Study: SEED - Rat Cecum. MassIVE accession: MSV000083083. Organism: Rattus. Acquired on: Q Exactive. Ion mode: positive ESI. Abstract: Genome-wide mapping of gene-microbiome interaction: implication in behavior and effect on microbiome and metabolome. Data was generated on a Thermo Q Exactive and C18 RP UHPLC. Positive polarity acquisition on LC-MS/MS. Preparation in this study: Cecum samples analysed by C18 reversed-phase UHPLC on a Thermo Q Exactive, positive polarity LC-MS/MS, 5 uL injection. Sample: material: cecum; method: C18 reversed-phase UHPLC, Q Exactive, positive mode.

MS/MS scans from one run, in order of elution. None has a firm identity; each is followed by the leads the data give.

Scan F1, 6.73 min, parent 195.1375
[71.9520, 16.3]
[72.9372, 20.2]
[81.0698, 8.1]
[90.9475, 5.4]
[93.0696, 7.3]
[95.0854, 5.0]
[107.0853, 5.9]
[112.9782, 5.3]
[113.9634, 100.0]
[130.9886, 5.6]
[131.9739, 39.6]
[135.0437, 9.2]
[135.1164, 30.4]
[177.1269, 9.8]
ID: C12H19O2+; most likely C12H18O2 as [M+H]+. No structure assigned. Some main peaks are unassigned, so the spectrum may be mixed.

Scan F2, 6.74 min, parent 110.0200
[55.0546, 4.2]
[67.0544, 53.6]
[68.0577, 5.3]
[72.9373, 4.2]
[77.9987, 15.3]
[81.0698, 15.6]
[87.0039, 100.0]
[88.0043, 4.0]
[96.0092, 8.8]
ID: Probably not a sample metabolite as such: magnesium adduct ion, MgC2H4N3O+. This scan alone may not settle the call. Confidence 0.90.

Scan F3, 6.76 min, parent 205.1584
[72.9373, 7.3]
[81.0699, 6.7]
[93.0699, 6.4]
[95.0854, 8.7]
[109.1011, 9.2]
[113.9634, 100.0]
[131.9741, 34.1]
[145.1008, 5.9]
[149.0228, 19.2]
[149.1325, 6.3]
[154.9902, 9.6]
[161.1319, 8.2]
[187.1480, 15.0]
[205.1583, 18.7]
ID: Composition C14H21O+; not identified further. Some main peaks are unassigned, so the spectrum may be mixed.

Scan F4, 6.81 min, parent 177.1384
[54.9118, 2.6]
[58.0656, 3.2] = C3H8N+
[91.0538, 5.4] = C7H7+ (C4H10N2 lost)
[95.0851, 3.6] = C7H11+ (C4H6N2 lost)
[119.0491, 19.6]
[134.0959, 47.1] = C9H12N+ (C2H5N lost)
[177.1377, 100.0] = C11H17N2+ (precursor)
ID: C11H17N2+; most likely C11H16N2 as [M+H]+. No structure assigned. Confidence 0.88.
Possible structures for C11H16N2 [M+H]+ (probability): 1-(3-Methylphenyl)piperazine, Cc1cccc(N2CCNCC2)c1 (0.20); 1-(4-methylphenyl)piperazine, Cc1ccc(N2CCNCC2)cc1 (0.05); Ortho-Methylphenylpiperazine, Cc1ccccc1N1CCNCC1 (0.03); 1-methyl-3-phenylpiperazine, CN1CCNC(c2ccccc2)C1 (0.03); other (0.69)

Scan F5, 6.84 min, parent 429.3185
[50.0343, 2.2]
[97.1346, 2.7]
[115.0364, 45.4] = C3H8NaO3+
[149.0959, 16.5] = C10H13O+
[178.9195, 2.8]
[183.2221, 3.0]
[372.0976, 3.5]
[423.2669, 3.4]
[429.3176, 100.0] = C22H46NaO6+ (precursor)
ID: Ion formula probably C22H46NaO6+. This scan alone may not settle the call. Confidence 0.88.

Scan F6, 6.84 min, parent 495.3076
[67.0545, 5.4] = C5H7+
[81.0699, 5.4] = C6H9+
[95.0851, 4.9] = C7H11+
[98.9839, 64.9] = H4O4P+
[155.0100, 100.0] = C3H8O5P+
[173.0205, 16.0] = C3H10O6P+
[229.0469, 4.5] = C6H14O7P+
ID: C24H48O8P+; most likely C24H47O8P as [M+H]+. No structure assigned. Likely class: Glycerophospholipids. Confidence 0.99.

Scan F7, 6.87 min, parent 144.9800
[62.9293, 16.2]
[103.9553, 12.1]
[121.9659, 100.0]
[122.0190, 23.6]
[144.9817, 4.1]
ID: Reads as inorganic or metal-containing ion. Confidence 0.80.

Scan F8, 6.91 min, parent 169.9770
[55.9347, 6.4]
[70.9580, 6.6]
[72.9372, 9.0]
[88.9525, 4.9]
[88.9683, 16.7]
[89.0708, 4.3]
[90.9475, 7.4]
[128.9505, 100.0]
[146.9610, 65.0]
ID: Reads as inorganic or metal-containing ion. Confidence 0.80.

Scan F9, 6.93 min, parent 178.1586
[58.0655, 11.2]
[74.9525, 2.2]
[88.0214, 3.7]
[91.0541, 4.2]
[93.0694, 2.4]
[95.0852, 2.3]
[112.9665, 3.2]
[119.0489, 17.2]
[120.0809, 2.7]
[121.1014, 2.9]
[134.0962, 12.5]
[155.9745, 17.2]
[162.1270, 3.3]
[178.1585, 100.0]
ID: Ion formula probably C12H20N+.

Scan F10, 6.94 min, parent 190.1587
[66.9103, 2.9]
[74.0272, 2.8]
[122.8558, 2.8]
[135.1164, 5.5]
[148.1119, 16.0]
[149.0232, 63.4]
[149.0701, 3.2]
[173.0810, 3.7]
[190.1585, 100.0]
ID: Composition C13H20N+; not identified further. This scan alone may not settle the call.

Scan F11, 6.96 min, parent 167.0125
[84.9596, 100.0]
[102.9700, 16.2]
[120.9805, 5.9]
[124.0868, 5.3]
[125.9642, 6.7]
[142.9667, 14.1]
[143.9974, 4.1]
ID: Reads as inorganic or metal-containing ion. Confidence 0.80.

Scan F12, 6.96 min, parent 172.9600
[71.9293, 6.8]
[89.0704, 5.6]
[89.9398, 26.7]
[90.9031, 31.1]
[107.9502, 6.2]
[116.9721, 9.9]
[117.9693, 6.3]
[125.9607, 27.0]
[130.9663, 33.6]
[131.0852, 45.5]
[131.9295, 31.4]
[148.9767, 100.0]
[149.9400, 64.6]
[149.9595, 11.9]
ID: Reads as inorganic or metal-containing ion. Confidence 0.80.

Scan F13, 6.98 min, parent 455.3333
[115.0363, 41.8] = C3H8NaO3+
[363.2854, 2.3] = C21H40NaO3+ (C3H8O3 lost)
[455.3333, 100.0] = C24H48NaO6+ (precursor)
ID: C24H48NaO6+; most likely C24H48O6 as [M+Na]+. No structure assigned. Confidence 1.00.

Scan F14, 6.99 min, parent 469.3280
[75.0442, 3.5] = C3H7O2+
[98.9839, 22.9]
[155.0103, 37.0]
[469.3274, 100.0] = C28H46NaO4+ (precursor)
ID: Ion formula probably C28H46NaO4+. This ion alone may not settle the call. Confidence 0.70.

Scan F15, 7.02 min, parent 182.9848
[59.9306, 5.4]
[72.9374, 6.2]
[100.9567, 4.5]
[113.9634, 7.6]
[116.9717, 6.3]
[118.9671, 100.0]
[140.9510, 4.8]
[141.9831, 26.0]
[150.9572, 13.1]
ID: Reads as inorganic or metal-containing ion. Confidence 0.80.
